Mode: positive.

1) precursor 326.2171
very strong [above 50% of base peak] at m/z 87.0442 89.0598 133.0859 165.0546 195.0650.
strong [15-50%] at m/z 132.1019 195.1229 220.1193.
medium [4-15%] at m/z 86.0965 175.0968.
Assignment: Best ion formula, uncertain: C14H32NO7+. Confidence 0.63. Elutes at 123 s.
Peak formulas, by exact mass: 86.0965 = C5H12N+; 87.0442 = C4H7O2+; 89.0598 = C4H9O2+; 132.1019 = C6H14NO2+; 165.0546 = C9H9O3+; 175.0968 = C8H15O4+; 195.1229 = C8H19O5+
Possible structures (probability): 19% 21-Crown-7, C1COCCOCCOCCOCCOCCOCCO1 as [M+NH4]+; 13% NCCOCCOCCOCCOCCOCCOCCO as [M+H]+; 68% something else

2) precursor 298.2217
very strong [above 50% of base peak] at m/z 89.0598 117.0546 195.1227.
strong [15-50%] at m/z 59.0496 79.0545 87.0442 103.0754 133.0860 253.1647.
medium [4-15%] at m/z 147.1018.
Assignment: Best ion formula, uncertain: C13H32NO6+. Confidence 0.61. Elutes at 124 s.
Peak formulas, by exact mass: 59.0496 = C3H7O+; 79.0545 = C6H7+; 87.0442 = C4H7O2+; 89.0598 = C4H9O2+; 103.0754 = C5H11O2+; 117.0546 = C5H9O3+; 147.1018 = C7H15O3+; 195.1227 = C8H19O5+; 253.1647 = C11H25O6+ (loss of C2H7N)

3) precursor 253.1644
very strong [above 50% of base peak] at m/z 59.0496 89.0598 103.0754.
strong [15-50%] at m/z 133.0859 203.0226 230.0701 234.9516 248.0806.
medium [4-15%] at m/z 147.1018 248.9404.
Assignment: [M+H]+ of C11H24O6; a weak lead is 2,5,8,11,14-Pentaoxahexadecan-16-ol, COCCOCCOCCOCCOCCO or something close to it. Confidence 0.50. Elutes at 124 s.
Peak formulas, by exact mass: 59.0496 = C3H7O+; 89.0598 = C4H9O2+; 103.0754 = C5H11O2+; 147.1018 = C7H15O3+
Possible structures for C11H24O6 [M+H]+ (probability): 35% 2,5,8,11,14-Pentaoxahexadecan-16-ol, COCCOCCOCCOCCOCCO; 65% something else

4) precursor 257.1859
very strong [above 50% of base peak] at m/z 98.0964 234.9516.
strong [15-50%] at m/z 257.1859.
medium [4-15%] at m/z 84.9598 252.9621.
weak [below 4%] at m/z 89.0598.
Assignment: Best ion formula, uncertain: C13H25N2O3+. Some main peaks are unassigned, so the spectrum may be mixed. Elutes at 125 s.

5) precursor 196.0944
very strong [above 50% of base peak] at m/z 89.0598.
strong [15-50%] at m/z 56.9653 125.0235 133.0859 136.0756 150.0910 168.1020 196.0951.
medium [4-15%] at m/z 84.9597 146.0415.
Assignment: [M+Na]+ of C8H15NO3; a weak lead is N-acetyl-l-leucine, CC(=O)NC(CC(C)C)C(=O)O or something close to it. This ion alone may not settle the call. Confidence 0.59. Elutes at 126 s.
Peak formulas, by exact mass: 89.0598 = C4H9O2+; 136.0756 = C8H10NO+ (loss of H5NaO2); 196.0951 = precursor

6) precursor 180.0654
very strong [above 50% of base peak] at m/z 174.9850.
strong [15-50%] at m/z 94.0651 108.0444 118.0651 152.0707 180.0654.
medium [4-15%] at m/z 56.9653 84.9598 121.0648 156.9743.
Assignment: Best ion formula, uncertain: C9H10NO3+. Elutes at 126 s.

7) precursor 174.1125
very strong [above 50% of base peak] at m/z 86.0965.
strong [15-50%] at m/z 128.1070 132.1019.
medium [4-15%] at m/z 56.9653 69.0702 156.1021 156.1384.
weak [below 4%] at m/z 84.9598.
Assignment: [M+H]+ of C8H15NO3; a weak lead is N-acetyl-l-leucine, CC(=O)NC(CC(C)C)C(=O)O or something close to it. Likely class: Carboxylic acids and derivatives. Confidence 0.62. Elutes at 126 s.
Peak formulas, by exact mass: 69.0702 = C5H9+; 86.0965 = C5H12N+ (loss of C3H4O3); 128.1070 = C7H14NO+ (loss of CH2O2); 132.1019 = C6H14NO2+ (loss of C2H2O); 156.1021 = C8H14NO2+ (loss of H2O)
Possible structures for C8H15NO3 [M+H]+ (probability): 62% N-acetyl-l-leucine, CC(=O)NC(CC(C)C)C(=O)O; 6% N-Acetyl-allo-isoleucine, CCC(C)C(NC(C)=O)C(=O)O; 6% N-acetyl-d-norleucine, CCCCC(NC(C)=O)C(=O)O; 26% something else

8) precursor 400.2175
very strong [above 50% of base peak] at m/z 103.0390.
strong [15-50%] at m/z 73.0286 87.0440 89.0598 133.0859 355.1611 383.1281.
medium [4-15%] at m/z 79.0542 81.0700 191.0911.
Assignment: Ion C16H34NO10+, likely [M+NH4]+ of C16H30O10; structure open. Confidence 0.77. Elutes at 126 s.
Peak formulas, by exact mass: 73.0286 = C3H5O2+; 79.0542 = C6H7+; 81.0700 = C6H9+; 87.0440 = C4H7O2+; 89.0598 = C4H9O2+; 103.0390 = C4H7O3+; 191.0911 = C8H15O5+; 355.1611 = C14H27O10+ (loss of C2H7N)

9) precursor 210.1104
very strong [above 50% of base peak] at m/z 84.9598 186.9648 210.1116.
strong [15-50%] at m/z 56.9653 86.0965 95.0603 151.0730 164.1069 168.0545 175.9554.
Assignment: By mass alone: 86.0965 C5H12N+. Possible markers: 86.0965 (leucine or isoleucine immonium). Formula: undetermined. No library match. Elutes at 127 s.

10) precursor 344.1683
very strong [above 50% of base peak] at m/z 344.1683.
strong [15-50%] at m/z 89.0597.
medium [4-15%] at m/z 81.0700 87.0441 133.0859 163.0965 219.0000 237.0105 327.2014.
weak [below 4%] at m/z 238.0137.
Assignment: Best ion formula, uncertain: C16H26NO7+. This scan alone may not settle the call. Confidence 0.64. Elutes at 127 s.
Peak formulas, by exact mass: 81.0700 = C6H9+; 87.0441 = C4H7O2+; 89.0597 = C4H9O2+; 163.0965 = C7H15O4+; 344.1683 = precursor

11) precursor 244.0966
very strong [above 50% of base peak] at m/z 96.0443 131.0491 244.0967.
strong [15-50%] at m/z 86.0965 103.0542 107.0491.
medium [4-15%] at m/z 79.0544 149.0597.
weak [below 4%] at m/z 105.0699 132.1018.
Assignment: Best ion formula, uncertain: C14H14NO3+. Confidence 0.86. Elutes at 128 s.
Peak formulas, by exact mass: 79.0544 = C6H7+; 96.0443 = C5H6NO+; 103.0542 = C8H7+; 105.0699 = C8H9+; 107.0491 = C7H7O+; 131.0491 = C9H7O+; 149.0597 = C9H9O2+ (loss of C5H5NO); 244.0967 = precursor
Possible structures for C14H14NO3 [M]+ (probability): 30% 2-(3-hydroxypyridin-1-ium-1-yl)-3-phenylpropanoate, O=C(O)C(Cc1ccccc1)[n+]1cccc(O)c1; 70% something else

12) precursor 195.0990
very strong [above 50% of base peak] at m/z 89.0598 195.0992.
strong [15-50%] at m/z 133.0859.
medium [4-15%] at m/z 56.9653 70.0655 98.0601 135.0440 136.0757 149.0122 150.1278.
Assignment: Best ion formula, uncertain: C9H16NaO3+. This ion alone may not settle the call. Confidence 0.80. Elutes at 128 s.
Peak formulas, by exact mass: 89.0598 = C4H9O2+; 195.0992 = precursor

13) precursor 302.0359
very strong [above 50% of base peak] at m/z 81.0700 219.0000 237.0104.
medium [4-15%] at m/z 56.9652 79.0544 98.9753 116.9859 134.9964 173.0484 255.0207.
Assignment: By mass alone: 81.0700 C6H9+, 79.0544 C6H7+. Tentative formulas, best first: C11H13ClN3O3S+, score 0.37. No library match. Elutes at 128 s.

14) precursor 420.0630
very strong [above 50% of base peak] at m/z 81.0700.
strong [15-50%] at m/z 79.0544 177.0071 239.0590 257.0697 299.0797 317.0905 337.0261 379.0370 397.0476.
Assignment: By mass alone: 81.0700 C6H9+, 79.0544 C6H7+. Formula: undetermined. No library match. Elutes at 129 s.

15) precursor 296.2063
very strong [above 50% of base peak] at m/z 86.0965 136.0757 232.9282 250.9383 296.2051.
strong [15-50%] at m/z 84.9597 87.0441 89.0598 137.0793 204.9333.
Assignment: By mass alone: 89.0598 C4H9O2+, 87.0441 C4H7O2+, 86.0965 C5H12N+. Possible markers: 89.0598 (polyethylene glycol unit), 86.0965 (leucine or isoleucine immonium). Formula: undetermined. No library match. Elutes at 130 s.

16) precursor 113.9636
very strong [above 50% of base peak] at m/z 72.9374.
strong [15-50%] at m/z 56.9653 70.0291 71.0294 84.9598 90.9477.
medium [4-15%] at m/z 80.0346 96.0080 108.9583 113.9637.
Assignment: Likely iron adduct ion: FeC2H4NO+. Confidence 0.97. Elutes at 130 s.

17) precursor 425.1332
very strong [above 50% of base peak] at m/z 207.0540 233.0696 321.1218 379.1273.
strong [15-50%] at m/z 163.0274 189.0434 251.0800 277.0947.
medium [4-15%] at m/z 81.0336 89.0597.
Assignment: Mass differences fit CH2O2 to 379.1273. By mass alone: 89.0597 C4H9O2+. Formula: undetermined. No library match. Elutes at 131 s.

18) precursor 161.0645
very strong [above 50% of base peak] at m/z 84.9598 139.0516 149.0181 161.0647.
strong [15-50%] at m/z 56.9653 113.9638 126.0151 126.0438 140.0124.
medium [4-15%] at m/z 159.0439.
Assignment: Formula: undetermined. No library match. Elutes at 131 s.

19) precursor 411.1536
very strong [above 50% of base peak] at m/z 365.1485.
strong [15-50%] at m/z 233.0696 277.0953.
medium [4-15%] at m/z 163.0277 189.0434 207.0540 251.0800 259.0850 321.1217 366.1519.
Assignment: Mass differences fit CH2O2 to 365.1485. Tentative formulas, best first: C14H27N4O8S+, score 0.23. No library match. Elutes at 132 s.

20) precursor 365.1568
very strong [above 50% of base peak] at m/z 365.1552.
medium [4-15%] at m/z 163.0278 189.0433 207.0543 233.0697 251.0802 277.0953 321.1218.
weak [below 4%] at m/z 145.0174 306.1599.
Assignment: Best ion formula, uncertain: C14H30KO8+. This ion alone may not settle the call. Elutes at 132 s.

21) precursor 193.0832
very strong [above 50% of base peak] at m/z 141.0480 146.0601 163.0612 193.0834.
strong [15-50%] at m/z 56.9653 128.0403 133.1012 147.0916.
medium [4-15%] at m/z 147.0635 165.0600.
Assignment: By mass alone: 147.0916 C9H11N2+. Formula: undetermined. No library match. Elutes at 133 s.

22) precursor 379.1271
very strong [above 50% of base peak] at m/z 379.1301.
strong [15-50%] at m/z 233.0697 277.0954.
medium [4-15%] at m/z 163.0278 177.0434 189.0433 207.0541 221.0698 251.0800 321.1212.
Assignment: Likely metal adduct ion. Confidence 0.53. Elutes at 134 s.

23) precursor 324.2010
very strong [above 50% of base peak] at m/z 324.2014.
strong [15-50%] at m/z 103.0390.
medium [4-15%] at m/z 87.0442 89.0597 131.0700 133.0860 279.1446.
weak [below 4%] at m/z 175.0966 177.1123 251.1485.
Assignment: Best ion formula, uncertain: C14H30NO7+. This ion alone may not settle the call. Confidence 0.79. Elutes at 135 s.
Peak formulas, by exact mass: 87.0442 = C4H7O2+; 89.0597 = C4H9O2+; 103.0390 = C4H7O3+; 131.0700 = C6H11O3+; 175.0966 = C8H15O4+; 177.1123 = C8H17O4+; 251.1485 = C11H23O6+ (loss of C3H7NO); 279.1446 = C12H23O7+ (loss of C2H7N); 324.2014 = precursor

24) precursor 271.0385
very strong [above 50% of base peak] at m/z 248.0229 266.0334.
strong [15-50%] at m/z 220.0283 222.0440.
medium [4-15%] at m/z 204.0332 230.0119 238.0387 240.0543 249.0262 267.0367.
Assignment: Likely metal adduct ion. Confidence 0.66. Elutes at 136 s.

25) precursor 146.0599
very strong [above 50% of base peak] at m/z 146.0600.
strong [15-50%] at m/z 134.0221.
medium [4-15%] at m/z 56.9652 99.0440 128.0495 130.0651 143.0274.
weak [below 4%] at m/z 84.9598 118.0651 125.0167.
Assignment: Composition C9H8NO+; not identified further. Elutes at 137 s.

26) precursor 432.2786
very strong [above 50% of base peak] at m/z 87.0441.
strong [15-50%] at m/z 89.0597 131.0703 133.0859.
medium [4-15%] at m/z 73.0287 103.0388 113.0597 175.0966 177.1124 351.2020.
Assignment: Likely Nonaethylene glycol, OCCOCCOCCOCCOCCOCCOCCOCCOCCO (C18H38O10, [M+NH4]+). Likely class: Organooxygen compounds. Confidence 0.78. Elutes at 139 s.
Peak formulas, by exact mass: 73.0287 = C3H5O2+; 87.0441 = C4H7O2+; 89.0597 = C4H9O2+ (piece *CCOCCO); 103.0388 = C4H7O3+; 113.0597 = C6H9O2+; 131.0703 = C6H11O3+; 175.0966 = C8H15O4+; 177.1124 = C8H17O4+ (piece *CCOCCOCCOCCO); 351.2020 = C16H31O8+ (loss of C2H11NO2)
Possible structures for C18H38O10 [M+NH4]+ (probability): 78% Nonaethylene glycol, OCCOCCOCCOCCOCCOCCOCCOCCOCCO; 22% something else

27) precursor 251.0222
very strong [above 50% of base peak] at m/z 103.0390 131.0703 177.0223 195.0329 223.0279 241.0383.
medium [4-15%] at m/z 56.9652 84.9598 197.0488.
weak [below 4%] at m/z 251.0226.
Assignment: Likely calcium adduct ion: CaC10H11O5+. Confidence 0.95. Elutes at 139 s.

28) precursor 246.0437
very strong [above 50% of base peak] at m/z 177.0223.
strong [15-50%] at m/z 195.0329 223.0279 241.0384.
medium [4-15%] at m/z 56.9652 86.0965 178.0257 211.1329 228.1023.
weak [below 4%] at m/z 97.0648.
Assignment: Likely calcium adduct ion: CaC11H12NO3+. Confidence 0.63. Elutes at 140 s.

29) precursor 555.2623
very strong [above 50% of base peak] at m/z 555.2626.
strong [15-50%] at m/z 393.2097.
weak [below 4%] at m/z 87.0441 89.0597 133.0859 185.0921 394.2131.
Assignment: Ion C22H44NaO14+, likely [M+Na]+ of C22H44O14; structure open. Confidence 0.77. Elutes at 141 s.
Peak formulas, by exact mass: 87.0441 = C4H7O2+; 89.0597 = C4H9O2+; 393.2097 = C16H34NaO9+; 555.2626 = precursor
Possible structures for C22H44O14 [M+Na]+ (probability): 18% OCCOCCOCCOCCOCCOCCOCCOCCOC1OC(CO)C(O)C(O)C1O (in silico); 82% something else

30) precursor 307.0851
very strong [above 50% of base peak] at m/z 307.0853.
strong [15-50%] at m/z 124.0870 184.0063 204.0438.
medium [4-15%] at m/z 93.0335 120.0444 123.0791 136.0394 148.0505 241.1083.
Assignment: Likely Cc1cc(C)nc(NS(=O)(=O)c2ccc(NC=O)cc2)n1 (C13H14N4O3S, [M+H]+). Confidence 0.73. Elutes at 143 s.
Peak formulas, by exact mass: 93.0335 = C6H5O+; 120.0444 = C7H6NO+ (piece *c1ccc(NC=O)cc1); 123.0791 = C6H9N3+•; 124.0870 = C6H10N3+ (piece *Nc1nc(C)cc(C)n1); 136.0394 = C7H6NO2+; 148.0505 = C7H6N3O+; 184.0063 = C7H6NO3S+ (piece *S(=O)(=O)c1ccc(NC=O)cc1); 204.0438 = C6H10N3O3S+; 241.1083 = C13H13N4O+ (loss of H2O2S); 307.0853 = precursor
Possible structures for C13H14N4O3S [M+H]+ (probability): 73% Cc1cc(C)nc(NS(=O)(=O)c2ccc(NC=O)cc2)n1; 27% something else

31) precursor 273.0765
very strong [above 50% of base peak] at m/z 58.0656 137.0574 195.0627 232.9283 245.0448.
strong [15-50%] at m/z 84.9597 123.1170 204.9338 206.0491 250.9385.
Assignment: Mass differences fit C2H4 to 245.0448. By mass alone: 58.0656 C3H8N+. Formula: undetermined. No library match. Elutes at 143 s.

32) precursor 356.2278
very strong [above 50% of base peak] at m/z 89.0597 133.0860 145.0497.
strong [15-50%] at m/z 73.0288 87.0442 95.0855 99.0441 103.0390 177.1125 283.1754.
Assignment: Ion C15H34NO8+, likely [M+NH4]+ of C15H30O8; structure open. Confidence 0.78. Elutes at 144 s.
Peak formulas, by exact mass: 73.0288 = C3H5O2+; 87.0442 = C4H7O2+; 89.0597 = C4H9O2+; 95.0855 = C7H11+; 99.0441 = C5H7O2+; 103.0390 = C4H7O3+; 145.0497 = C6H9O4+; 177.1125 = C8H17O4+; 283.1754 = C12H27O7+ (loss of C3H7NO)
Possible structures for C15H30O8 [M+NH4]+ (probability): 11% CCOC(=O)CCOCCOCCOCCOCCOCCO; 89% something else

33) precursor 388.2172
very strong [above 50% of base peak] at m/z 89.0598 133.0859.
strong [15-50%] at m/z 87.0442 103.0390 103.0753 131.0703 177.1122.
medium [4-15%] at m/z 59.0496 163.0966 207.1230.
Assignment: Best ion formula, uncertain: C15H34NO10+. Confidence 0.56. Elutes at 144 s.
Peak formulas, by exact mass: 59.0496 = C3H7O+; 87.0442 = C4H7O2+; 89.0598 = C4H9O2+; 103.0390 = C4H7O3+; 103.0753 = C5H11O2+; 131.0703 = C6H11O3+; 163.0966 = C7H15O4+; 177.1122 = C8H17O4+; 207.1230 = C9H19O5+
Possible structures for C15H30O10 [M+NH4]+ (probability): 11% O=C(O)OCCOCCOCCOCCOCCOCCOCCO; 89% something else

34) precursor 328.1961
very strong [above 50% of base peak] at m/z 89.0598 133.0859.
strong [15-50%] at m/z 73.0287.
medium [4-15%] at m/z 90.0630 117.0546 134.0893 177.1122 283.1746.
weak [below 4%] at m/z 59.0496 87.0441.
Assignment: Likely O=COCCOCCOCCOCCOCCOCCO (C13H26O8, [M+NH4]+). Likely class: Carboxylic acids and derivatives. Confidence 0.74. Elutes at 144 s.
Peak formulas, by exact mass: 73.0287 = C3H5O2+; 89.0598 = C4H9O2+ (piece *CCOCCO); 117.0546 = C5H9O3+; 177.1122 = C8H17O4+ (piece *CCOCCOCCOCCO); 283.1746 = C12H27O7+ (loss of CH3NO)
Possible structures for C13H26O8 [M+NH4]+ (probability): 74% O=COCCOCCOCCOCCOCCOCCO; 26% something else

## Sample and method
Sample origin: Homo sapiens
Mass spectrometer: Q Exactive
Study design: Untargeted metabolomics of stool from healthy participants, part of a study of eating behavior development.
Sample metadata: clinical group: healthy; extract: ethanol-water (9:1); material: stool; method: C18 RP-UHPLC, Q Exactive, positive mode
Title: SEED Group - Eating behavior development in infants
